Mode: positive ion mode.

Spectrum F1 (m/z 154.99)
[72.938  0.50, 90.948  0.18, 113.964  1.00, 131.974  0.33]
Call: Likely inorganic or metal-containing ion. Confidence 0.80. Elutes at 3.5 min.

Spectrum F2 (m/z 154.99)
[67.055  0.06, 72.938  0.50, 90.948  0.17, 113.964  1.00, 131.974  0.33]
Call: Likely inorganic or metal-containing ion. Confidence 0.80. Elutes at 3.6 min.

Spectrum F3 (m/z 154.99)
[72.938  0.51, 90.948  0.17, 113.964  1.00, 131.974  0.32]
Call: Likely inorganic or metal-containing ion. Confidence 0.80. Elutes at 3.8 min.

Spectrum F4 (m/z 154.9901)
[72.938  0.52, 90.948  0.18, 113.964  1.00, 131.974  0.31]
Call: Likely inorganic or metal-containing ion. Confidence 0.80. Elutes at 3.5 min.

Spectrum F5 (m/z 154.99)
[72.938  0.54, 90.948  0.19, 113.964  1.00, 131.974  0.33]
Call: Likely inorganic or metal-containing ion. Confidence 0.80. Elutes at 3.8 min.

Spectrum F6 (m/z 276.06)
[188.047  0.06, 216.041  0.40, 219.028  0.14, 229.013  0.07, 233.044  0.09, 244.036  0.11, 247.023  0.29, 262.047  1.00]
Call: Unknown. Elutes at 3.9 min.

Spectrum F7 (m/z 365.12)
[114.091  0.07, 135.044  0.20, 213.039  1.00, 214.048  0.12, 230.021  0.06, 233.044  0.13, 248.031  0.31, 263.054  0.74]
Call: No annotation. Elutes at 3.5 min.

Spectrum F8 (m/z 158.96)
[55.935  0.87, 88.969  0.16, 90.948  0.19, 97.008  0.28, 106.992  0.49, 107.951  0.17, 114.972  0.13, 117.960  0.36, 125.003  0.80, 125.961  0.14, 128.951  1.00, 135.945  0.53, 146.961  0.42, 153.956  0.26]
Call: Likely inorganic or metal-containing ion. Confidence 0.80. Elutes at 3.7 min.

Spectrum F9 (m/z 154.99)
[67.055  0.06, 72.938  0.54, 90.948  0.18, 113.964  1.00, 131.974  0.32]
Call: Likely inorganic or metal-containing ion. Confidence 0.80. Elutes at 3.6 min.

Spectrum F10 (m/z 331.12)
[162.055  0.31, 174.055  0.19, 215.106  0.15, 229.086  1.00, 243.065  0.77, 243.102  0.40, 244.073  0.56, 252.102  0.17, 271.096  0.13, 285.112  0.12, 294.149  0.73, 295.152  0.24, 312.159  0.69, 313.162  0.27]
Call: No annotation. Elutes at 3.6 min.

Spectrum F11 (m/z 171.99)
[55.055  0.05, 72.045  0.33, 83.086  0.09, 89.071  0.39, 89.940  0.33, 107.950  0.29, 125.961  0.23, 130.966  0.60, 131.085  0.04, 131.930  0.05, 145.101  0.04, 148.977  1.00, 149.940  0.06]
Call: Likely inorganic or metal-containing ion. Confidence 0.80. Elutes at 3.5 min.

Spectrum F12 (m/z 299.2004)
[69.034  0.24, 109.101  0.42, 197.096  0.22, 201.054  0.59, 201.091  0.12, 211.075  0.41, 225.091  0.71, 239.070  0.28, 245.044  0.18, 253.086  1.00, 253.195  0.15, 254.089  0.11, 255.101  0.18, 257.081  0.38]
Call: By mass alone: 109.101 C8H13+, 69.034 C4H5O+. Elutes at 3.7 min.

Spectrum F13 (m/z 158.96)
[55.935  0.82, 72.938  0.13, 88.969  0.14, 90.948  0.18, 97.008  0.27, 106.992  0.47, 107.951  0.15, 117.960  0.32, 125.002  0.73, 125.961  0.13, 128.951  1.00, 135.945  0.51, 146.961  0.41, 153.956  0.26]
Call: Likely inorganic or metal-containing ion. Confidence 0.80. Elutes at 3.7 min.

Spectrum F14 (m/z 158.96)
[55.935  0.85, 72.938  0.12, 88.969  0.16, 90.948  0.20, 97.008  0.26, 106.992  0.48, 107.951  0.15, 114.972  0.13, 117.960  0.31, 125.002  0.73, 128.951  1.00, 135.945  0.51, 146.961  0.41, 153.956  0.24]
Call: Likely inorganic or metal-containing ion. Confidence 0.80. Elutes at 3.6 min.

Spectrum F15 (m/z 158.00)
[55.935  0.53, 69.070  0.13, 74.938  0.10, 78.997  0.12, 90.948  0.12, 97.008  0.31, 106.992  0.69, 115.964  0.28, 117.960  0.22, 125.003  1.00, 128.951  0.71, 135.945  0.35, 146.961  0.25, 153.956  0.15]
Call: Likely inorganic or metal-containing ion. Confidence 0.80. Elutes at 3.7 min.

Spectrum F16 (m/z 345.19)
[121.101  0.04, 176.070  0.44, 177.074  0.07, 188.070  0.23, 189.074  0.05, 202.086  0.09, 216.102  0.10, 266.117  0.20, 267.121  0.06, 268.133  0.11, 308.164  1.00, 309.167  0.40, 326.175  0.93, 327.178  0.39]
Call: Tentative composition C20H26NO4+. The selected precursor is its M+1 isotope peak. Confidence 0.77. Elutes at 3.8 min.

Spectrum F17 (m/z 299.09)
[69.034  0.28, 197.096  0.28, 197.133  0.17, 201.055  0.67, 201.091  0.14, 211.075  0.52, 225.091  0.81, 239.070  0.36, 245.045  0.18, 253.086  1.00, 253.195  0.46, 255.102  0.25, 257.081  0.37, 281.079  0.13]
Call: By mass alone: 69.034 C4H5O+. Elutes at 3.9 min.

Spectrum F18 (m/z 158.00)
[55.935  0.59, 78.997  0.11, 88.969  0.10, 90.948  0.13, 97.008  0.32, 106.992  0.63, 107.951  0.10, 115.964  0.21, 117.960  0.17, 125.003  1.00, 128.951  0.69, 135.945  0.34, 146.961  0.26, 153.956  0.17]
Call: Likely inorganic or metal-containing ion. Confidence 0.80. Elutes at 3.5 min.

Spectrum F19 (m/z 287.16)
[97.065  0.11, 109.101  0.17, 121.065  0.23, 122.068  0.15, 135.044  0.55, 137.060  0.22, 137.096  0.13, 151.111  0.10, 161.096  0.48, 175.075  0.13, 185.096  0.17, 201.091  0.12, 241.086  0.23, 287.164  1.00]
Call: By mass alone: 109.101 C8H13+, 97.065 C6H9O+. Elutes at 3.8 min.

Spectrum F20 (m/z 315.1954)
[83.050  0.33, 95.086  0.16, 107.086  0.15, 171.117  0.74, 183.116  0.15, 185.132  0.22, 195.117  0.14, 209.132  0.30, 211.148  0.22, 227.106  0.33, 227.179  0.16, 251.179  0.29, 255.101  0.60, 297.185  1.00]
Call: By mass alone: 171.117 C13H15+, 107.086 C8H11+, 95.086 C7H11+, 83.050 C5H7O+. Elutes at 3.7 min.

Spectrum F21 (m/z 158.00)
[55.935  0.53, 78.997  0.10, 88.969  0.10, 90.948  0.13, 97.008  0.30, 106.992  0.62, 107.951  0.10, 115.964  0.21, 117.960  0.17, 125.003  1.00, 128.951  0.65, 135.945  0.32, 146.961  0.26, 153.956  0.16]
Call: Likely inorganic or metal-containing ion. Confidence 0.80. Elutes at 3.5 min.

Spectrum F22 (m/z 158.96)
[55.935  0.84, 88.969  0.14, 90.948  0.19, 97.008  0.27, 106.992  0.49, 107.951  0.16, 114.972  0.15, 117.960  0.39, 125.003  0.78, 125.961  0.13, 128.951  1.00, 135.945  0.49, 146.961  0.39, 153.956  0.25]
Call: Likely inorganic or metal-containing ion. Confidence 0.80. Elutes at 3.8 min.

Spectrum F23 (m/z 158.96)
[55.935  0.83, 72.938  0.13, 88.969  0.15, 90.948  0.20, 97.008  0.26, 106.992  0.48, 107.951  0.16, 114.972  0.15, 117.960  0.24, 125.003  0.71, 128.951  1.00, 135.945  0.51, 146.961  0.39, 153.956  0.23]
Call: Likely inorganic or metal-containing ion. Confidence 0.80. Elutes at 3.5 min.

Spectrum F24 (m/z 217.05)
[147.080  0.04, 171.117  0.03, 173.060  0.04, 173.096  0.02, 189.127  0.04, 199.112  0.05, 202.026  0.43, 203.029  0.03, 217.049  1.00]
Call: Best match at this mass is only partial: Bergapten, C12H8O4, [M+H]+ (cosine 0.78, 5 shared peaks). Elutes at 3.6 min.

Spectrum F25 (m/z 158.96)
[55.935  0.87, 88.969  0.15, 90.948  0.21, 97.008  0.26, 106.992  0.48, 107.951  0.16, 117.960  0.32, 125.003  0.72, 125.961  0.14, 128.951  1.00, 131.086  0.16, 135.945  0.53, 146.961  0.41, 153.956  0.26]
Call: Likely inorganic or metal-containing ion. Confidence 0.80. Elutes at 3.6 min.

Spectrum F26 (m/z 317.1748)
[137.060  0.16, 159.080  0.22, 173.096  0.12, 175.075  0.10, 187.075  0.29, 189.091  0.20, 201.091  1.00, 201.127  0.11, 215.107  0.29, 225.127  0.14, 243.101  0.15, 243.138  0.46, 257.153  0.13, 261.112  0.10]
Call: Unassigned. Elutes at 3.8 min.

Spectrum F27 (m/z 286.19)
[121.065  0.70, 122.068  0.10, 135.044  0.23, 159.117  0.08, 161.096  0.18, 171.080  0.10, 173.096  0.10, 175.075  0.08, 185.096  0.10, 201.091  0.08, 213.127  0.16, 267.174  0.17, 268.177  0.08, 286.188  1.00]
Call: By mass alone: 159.117 C12H15+. Elutes at 3.8 min.

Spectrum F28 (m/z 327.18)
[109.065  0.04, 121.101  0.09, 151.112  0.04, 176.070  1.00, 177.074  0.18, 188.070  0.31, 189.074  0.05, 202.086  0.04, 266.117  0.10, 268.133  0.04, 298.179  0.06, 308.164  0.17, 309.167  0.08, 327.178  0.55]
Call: C20H24NO3+; most likely C20H23NO3 as [M+H]+. No structure assigned. Likely class: Quinolines and derivatives. The selected precursor is its M+1 isotope peak. Confidence 0.86. Elutes at 3.6 min.

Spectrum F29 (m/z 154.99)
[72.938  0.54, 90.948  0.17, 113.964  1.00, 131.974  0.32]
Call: Likely inorganic or metal-containing ion. Confidence 0.80. Elutes at 3.7 min.

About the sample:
Species: Euphorbiaceae
Acquired on: Q-Exactive Plus
Preparation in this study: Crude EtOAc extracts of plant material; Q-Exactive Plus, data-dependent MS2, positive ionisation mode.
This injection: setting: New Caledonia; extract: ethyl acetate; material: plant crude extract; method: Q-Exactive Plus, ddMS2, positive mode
Dataset: New Caledonian Euphorbiaceae part1
Keywords: euphorbiaceae, new-caledonia
